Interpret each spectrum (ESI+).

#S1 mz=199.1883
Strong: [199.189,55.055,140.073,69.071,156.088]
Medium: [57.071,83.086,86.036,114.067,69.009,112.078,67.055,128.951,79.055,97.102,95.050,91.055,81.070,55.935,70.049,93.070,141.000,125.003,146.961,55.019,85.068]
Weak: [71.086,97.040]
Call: Formula: undetermined. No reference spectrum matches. tR 2.2 min.

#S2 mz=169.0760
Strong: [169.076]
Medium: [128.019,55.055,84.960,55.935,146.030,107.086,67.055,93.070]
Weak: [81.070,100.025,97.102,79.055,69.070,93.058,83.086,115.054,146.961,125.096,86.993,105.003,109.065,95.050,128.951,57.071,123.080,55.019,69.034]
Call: Low-mass fragments fit 115.054 C9H7+, 93.070 C7H9+, 79.055 C6H7+, 67.055 C5H7+. Formula: undetermined. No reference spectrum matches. tR 2.3 min.

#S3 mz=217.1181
Strong: [217.119 [C9H17N2O4+ (precursor)]]
Medium: [73.029 [C3H5O2+],95.050 [C6H7O+],142.996,160.022]
Weak: [173.081 [C8H13O4+],155.070 [C8H11O3+],53.039 [C4H5+],72.045 [C3H6NO+],55.055 [C4H7+],111.044 [C6H7O2+],105.045 [C6H5N2+],89.060 [C4H9O2+],83.050 [C5H7O+],158.060,96.053,57.071 [C4H9+],58.030 [C2H4NO+],101.060 [C5H9O2+],129.066,77.039,129.056,72.082,93.070,144.000,70.066]
Call: Tentative composition C9H17N2O4+. The call may need more than this one scan. (p = 0.80). tR 2.1 min.
Chance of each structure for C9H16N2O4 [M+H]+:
  prolylthreonine, CC(O)C(NC(=O)C1CCCN1)C(=O)O: 0.45
  other: 0.55

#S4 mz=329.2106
Strong: [329.211 [C21H29O3+ (precursor)],98.985]
Medium: [271.169 [C18H23O2+],107.086 [C8H11+],287.164 [C18H23O3+],311.200 [C21H27O2+],91.055 [C7H7+],79.055 [C6H7+],287.201 [C19H27O2+],93.070 [C7H9+],229.086 [C14H13O3+],81.070 [C6H9+],231.138 [C15H19O2+],87.044 [C4H7O2+],95.086 [C7H11+],193.122 [C12H17O2+],286.157,67.055 [C5H7+],95.050 [C6H7O+],123.045 [C7H7O2+],131.086 [C10H11+]]
Weak: [125.096 [C8H13O+],161.060 [C10H9O2+],174.992,69.071 [C5H9+],105.070 [C8H9+],199.075 [C13H11O2+],100.113]
Call: C21H29O3+; most likely C21H28O3 as [M+H]+. No structure assigned. (p = 0.75). tR 2.2 min.
Chance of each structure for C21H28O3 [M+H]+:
  CCCCCc1cc(O)c2c(c1)OC(C)(C)C1=C2CC(C)CC1=O: 0.11
  CCCCCc1cc(O)c2c(c1)OC(C)(C)C1=C2C(=O)C(C)CC1: 0.05
  other: 0.84

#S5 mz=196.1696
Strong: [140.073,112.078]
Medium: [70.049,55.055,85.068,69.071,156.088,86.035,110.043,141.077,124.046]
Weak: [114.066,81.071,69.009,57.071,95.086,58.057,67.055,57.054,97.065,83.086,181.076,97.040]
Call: Ion formula C12H22NO+; adduct and structure open. This scan alone may not settle the call. Much of the strong signal is not assigned to this ion. tR 2.3 min.

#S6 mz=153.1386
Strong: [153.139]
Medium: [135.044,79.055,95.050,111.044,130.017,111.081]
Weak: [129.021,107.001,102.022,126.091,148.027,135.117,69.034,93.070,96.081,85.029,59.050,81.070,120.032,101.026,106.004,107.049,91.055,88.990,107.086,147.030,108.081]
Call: Tentative composition C9H17N2+. This scan alone may not settle the call. tR 2.3 min.

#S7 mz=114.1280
Strong: [70.066 [C4H8N+]]
Medium: [72.045,59.050,71.086 [C5H11+],58.066 [C3H8N+],53.003,70.074,98.097 [C6H12N+],55.055 [C4H7+],56.050 [C3H6N+],71.050,69.071 [C5H9+],56.058,80.058]
Weak: [100.076,57.071 [C4H9+],84.045,55.019,74.097,72.082,53.040,71.030,56.966,66.038,60.016,55.935]
Call: C7H16N+; most likely C7H15N as [M+H]+. No structure assigned. This scan alone may not settle the call. (p = 0.91). tR 2.2 min.
Chance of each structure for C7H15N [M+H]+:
  Azocane, C1CCCNCCC1: 0.11
  2,6-Dimethylpiperidine, CC1CCCC(C)N1: 0.05
  2-ethylpiperidine, CCC1CCCCN1: 0.04
  2,4-dimethylpiperidine, CC1CCNC(C)C1: 0.04
  other: 0.76

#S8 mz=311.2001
Strong: [311.201 [C21H27O2+ (precursor)],223.111 [C16H15O+]]
Medium: [293.190,100.113,107.086 [C8H11+],183.071,57.071 [C4H9+],91.055 [C7H7+],209.091,79.055 [C6H7+],131.085,53.003 [C3HO+],69.035 [C4H5O+]]
Weak: [59.004]
Call: C21H27O2+; most likely C21H26O2 as [M+H]+. No structure assigned. (p = 0.86). tR 2.2 min.
Chance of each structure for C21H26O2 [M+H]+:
  Cannabinol, CCCCCc1cc(O)c2c(c1)OC(C)(C)c1ccc(C)cc1-2: 0.33
  Frondosin C, CC1CCC2=C(CCCC2(C)C)C2=C1CC1(O)C=CC(=O)C=C21: 0.08
  other: 0.59

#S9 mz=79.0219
Strong: [79.022 [C2H7OS+ (precursor)],63.999]
Medium: [61.011 [C2H5S+],62.019]
Weak: [62.991]
Call: Tentative composition C2H7OS+. (p = 0.90). tR 2.1 min.
Chance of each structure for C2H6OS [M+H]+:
  Dimethyl sulfoxide, C[S+](C)[O-]: 0.31
  2-Mercaptoethanol, OCCS: 0.04
  other: 0.65

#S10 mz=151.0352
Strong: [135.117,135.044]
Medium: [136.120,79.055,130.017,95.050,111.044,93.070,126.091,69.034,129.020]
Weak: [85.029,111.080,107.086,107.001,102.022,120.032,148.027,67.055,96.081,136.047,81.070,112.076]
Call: Likely magnesium adduct ion: MgC5H7N2O2+. This scan alone may not settle the call. (p = 0.77). tR 2.3 min.

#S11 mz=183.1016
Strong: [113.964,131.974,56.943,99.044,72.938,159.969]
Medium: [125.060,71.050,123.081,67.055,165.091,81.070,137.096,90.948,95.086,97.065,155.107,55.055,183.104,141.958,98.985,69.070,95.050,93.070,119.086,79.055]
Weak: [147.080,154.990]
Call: Tentative composition C10H15O3+. tR 2.3 min.

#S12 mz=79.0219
Strong: [79.022 [C2H7OS+ (precursor)],63.999]
Medium: [61.012 [C2H5S+],62.019]
Weak: [62.991]
Call: Tentative composition C2H7OS+. (p = 0.90). tR 2.3 min.
Chance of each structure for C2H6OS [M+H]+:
  Dimethyl sulfoxide, C[S+](C)[O-]: 0.31
  2-Mercaptoethanol, OCCS: 0.04
  other: 0.65

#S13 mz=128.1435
Strong: [128.143 [C8H18N+ (precursor)]]
Medium: [58.066 [C3H8N+],55.055 [C4H7+]]
Weak: [69.071 [C5H9+],83.086 [C6H11+],69.034,110.097,86.097 [C5H12N+],100.076,98.096 [C6H12N+],81.070,71.050,105.004,82.066,86.061,100.025,72.045,100.113 [C6H14N+],72.082 [C4H10N+],88.040,118.035,67.055 [C5H7+],58.029]
Call: C8H18N+; most likely C8H17N as [M+H]+. No structure assigned. (p = 0.82). tR 2.2 min.
Chance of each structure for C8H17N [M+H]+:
  N-ethylhex-2-en-1-amine, CCCC=CCNCC: 0.21
  N-Ethyl-hexahydro-1H-azepine, CCN1CCCCCC1: 0.05
  N-Ethylcyclohexylamine, CCNC1CCCCC1: 0.03
  other: 0.71

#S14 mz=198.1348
Strong: [140.073,198.135 [C8H16N5O+ (precursor)],55.055 [C4H7+]]
Medium: [112.078,156.088 [C5H10N5O+],69.071 [C5H9+],86.036,70.049,85.068,83.086,57.071 [C4H9+],81.070,114.067 [C4H8N3O+],69.009 [C2HN2O+],67.055 [C5H7+],97.040 [C4H5N2O+],79.055,55.019 [C3H3O+],95.086,82.074]
Weak: [97.065,96.089,124.046,56.058,84.045,110.043,97.102,71.086]
Call: Tentative composition C8H16N5O+. The call may need more than this one scan. (p = 0.74). tR 2.2 min.
Chance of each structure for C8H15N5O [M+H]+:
  Atrazine-2-hydroxy, CCNc1nc(O)nc(NC(C)C)n1: 0.50
  other: 0.50

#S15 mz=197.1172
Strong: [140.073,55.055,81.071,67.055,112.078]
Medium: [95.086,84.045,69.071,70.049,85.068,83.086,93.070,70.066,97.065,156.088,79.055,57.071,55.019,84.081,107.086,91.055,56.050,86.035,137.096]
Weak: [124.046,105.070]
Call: Tentative composition C11H17O3+. tR 2.3 min.

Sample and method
Source given for the study: Water
Run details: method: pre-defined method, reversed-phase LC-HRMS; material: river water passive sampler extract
